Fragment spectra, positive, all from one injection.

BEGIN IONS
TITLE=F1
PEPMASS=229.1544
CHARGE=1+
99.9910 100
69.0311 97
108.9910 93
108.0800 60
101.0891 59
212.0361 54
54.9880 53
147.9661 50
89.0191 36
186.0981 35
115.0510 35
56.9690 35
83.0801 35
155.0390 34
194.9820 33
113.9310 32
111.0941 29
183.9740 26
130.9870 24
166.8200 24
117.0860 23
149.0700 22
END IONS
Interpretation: Best ion formula, uncertain: C11H21N2O3+. This scan alone may not settle the call. Much of the strong signal is not assigned to this ion. Retention time: 1.1 min.

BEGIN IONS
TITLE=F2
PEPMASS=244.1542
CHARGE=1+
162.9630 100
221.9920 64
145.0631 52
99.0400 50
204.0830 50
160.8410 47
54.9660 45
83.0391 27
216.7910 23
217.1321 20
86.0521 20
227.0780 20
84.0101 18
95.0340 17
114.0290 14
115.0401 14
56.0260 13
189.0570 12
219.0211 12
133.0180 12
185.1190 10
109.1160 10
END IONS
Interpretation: Best ion formula, uncertain: C12H22NO4+. Much of the strong signal is not assigned to this ion. Retention time: 1.2 min.

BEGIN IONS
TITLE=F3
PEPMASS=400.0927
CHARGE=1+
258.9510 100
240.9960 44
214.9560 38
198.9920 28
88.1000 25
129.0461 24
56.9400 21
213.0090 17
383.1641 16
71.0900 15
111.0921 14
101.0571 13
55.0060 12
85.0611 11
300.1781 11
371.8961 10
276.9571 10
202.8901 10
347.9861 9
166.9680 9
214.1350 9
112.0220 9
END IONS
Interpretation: No confident match or formula. Retention time: 1.2 min.

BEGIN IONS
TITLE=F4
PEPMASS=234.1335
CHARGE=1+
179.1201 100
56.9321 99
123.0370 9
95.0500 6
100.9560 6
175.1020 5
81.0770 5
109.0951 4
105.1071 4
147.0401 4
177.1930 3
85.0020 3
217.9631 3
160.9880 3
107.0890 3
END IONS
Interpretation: Best ion formula, uncertain: C10H20NO5+. Much of the strong signal is not assigned to this ion. Retention time: 1.2 min.

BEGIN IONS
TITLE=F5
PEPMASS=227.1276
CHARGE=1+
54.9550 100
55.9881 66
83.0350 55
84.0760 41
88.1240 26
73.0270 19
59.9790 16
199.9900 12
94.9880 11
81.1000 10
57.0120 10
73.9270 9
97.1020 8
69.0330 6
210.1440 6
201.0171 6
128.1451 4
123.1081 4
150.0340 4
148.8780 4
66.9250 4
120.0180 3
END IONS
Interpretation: Ion formula C12H19O4+; adduct and structure open. This scan alone may not settle the call. Much of the strong signal is not assigned to this ion. Retention time: 1.2 min.

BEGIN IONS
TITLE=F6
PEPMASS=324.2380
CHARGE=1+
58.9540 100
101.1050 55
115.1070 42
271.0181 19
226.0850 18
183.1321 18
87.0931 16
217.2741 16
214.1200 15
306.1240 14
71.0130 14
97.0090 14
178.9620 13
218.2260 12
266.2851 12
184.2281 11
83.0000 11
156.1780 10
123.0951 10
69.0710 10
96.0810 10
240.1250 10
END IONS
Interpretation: Unknown. Retention time: 1.2 min.

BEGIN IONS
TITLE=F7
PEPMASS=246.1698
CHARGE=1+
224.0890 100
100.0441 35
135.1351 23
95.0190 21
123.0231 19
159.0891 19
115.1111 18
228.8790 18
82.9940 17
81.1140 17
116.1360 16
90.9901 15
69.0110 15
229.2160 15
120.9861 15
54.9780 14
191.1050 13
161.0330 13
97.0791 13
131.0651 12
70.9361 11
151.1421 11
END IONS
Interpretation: Best ion formula, uncertain: C12H24NO4+. Much of the strong signal is not assigned to this ion. Retention time: 1.2 min.

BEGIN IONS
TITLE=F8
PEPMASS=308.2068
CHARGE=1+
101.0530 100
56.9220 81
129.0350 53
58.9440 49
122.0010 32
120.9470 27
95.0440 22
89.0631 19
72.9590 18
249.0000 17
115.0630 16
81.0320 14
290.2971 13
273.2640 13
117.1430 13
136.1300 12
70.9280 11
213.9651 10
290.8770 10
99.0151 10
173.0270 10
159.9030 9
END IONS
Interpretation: No annotation. Retention time: 1.2 min.

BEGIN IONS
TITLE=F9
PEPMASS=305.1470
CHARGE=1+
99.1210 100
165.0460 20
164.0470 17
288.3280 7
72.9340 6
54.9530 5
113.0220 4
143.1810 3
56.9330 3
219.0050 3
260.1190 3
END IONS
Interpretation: Best ion formula, uncertain: C14H22N2NaO4+. This ion alone may not settle the call. Much of the strong signal is not assigned to this ion. Retention time: 1.2 min.

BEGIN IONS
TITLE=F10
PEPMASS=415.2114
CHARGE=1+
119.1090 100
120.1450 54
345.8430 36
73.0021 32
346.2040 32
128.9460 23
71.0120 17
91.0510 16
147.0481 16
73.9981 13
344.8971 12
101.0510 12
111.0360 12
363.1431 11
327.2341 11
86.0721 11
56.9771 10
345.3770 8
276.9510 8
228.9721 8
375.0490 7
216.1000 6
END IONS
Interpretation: Best ion formula, uncertain: C24H31O6+. This scan alone may not settle the call. Much of the strong signal is not assigned to this ion. Retention time: 1.1 min.

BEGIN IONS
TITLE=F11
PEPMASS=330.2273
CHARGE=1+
91.0260 100
148.9940 71
99.0220 43
241.0520 28
223.0811 24
240.0980 13
71.0170 10
95.0040 9
277.1111 9
224.9201 9
220.9780 9
136.9360 9
227.0021 9
57.0340 8 C3H5O+
253.0260 8
235.1521 7
147.0820 7
175.0010 6
113.0421 6
313.2661 6
128.9871 5
201.0911 5
END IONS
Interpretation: Best ion formula, uncertain: C17H32NO5+. Confidence 0.85. Retention time: 1.2 min.

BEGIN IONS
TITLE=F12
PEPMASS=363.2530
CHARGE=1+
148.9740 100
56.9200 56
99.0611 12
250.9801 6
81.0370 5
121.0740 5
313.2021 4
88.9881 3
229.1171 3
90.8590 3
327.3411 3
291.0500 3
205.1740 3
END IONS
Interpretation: Best ion formula, uncertain: C22H35O4+. Much of the strong signal is not assigned to this ion. Retention time: 1.2 min.

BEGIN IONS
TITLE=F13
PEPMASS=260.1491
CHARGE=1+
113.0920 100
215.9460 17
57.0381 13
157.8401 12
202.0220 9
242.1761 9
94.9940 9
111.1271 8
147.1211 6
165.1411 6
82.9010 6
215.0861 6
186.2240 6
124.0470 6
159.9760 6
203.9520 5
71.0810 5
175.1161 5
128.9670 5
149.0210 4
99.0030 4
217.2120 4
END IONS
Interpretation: Best ion formula, uncertain: C12H22NO5+. Much of the strong signal is not assigned to this ion. Retention time: 1.2 min.

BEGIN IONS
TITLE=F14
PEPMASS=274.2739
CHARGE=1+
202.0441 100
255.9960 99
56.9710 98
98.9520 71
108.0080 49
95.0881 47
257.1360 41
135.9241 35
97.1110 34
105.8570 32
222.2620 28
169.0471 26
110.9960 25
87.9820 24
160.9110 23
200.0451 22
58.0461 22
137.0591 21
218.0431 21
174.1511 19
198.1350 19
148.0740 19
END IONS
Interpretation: Best ion formula, uncertain: C16H36NO2+. Retention time: 1.2 min.

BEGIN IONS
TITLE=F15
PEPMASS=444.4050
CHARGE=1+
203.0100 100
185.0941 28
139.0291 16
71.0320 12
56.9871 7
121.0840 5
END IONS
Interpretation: Ion formula C26H54NO4+; adduct and structure open. This scan alone may not settle the call. Much of the strong signal is not assigned to this ion. Retention time: 1.2 min.

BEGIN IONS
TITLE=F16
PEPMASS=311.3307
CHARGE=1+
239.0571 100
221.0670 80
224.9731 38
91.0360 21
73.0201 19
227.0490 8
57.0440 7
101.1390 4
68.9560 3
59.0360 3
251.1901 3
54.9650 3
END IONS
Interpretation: Likely siloxane background ion. This scan alone may not settle the call. Confidence 0.93. Retention time: 1.2 min.

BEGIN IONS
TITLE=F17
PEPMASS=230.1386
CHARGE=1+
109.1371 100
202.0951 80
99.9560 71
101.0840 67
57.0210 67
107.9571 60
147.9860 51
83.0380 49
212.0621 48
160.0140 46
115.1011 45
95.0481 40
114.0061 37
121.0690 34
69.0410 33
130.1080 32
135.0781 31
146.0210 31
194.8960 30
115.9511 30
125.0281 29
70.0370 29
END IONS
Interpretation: Best ion formula, uncertain: C11H20NO4+. Retention time: 1.2 min.

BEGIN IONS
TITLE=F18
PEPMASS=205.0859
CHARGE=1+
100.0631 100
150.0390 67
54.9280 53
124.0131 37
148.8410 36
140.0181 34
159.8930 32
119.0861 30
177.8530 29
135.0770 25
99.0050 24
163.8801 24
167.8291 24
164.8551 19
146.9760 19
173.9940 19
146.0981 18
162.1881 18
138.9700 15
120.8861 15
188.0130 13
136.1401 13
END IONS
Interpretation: Best ion formula, uncertain: C12H13O3+. Much of the strong signal is not assigned to this ion. Retention time: 1.2 min.

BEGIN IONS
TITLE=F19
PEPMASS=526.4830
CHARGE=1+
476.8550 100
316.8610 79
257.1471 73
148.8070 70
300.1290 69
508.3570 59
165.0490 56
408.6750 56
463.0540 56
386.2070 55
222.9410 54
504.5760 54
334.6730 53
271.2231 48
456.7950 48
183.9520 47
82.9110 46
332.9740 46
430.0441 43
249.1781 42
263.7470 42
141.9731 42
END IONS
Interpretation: Best ion formula, uncertain: C32H64NO4+. This scan alone may not settle the call. Much of the strong signal is not assigned to this ion. Retention time: 1.2 min.

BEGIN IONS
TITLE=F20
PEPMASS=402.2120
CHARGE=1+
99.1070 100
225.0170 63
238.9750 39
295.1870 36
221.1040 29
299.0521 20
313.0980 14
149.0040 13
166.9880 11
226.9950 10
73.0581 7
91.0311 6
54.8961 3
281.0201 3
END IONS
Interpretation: Likely siloxane background ion. This scan alone may not settle the call. Confidence 0.93. Retention time: 1.2 min.

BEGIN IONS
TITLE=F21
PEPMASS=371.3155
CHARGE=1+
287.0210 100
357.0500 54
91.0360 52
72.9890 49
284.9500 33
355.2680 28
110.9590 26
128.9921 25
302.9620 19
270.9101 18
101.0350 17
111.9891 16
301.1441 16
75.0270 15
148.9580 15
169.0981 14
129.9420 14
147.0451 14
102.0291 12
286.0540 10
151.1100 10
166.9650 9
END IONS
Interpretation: Best ion formula, uncertain: C22H43O4+. This scan alone may not settle the call. Much of the strong signal is not assigned to this ion. Retention time: 1.2 min.

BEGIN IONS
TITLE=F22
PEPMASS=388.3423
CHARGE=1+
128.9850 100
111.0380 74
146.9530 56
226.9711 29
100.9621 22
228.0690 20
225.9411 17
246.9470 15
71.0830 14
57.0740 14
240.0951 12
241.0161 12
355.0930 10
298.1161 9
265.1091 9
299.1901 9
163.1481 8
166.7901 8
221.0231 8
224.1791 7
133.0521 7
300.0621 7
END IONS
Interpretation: Best ion formula, uncertain: C22H46NO4+. Much of the strong signal is not assigned to this ion. Retention time: 1.2 min.

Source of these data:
Species: Homo sapiens
Instrument: Orbitrap Eclipse
Method: MS/MS in quadrupole linear ion trap
Material: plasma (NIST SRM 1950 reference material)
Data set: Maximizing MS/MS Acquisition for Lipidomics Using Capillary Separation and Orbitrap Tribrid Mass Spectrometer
Tags: lipidomics, nanoLC, tribrid instrument
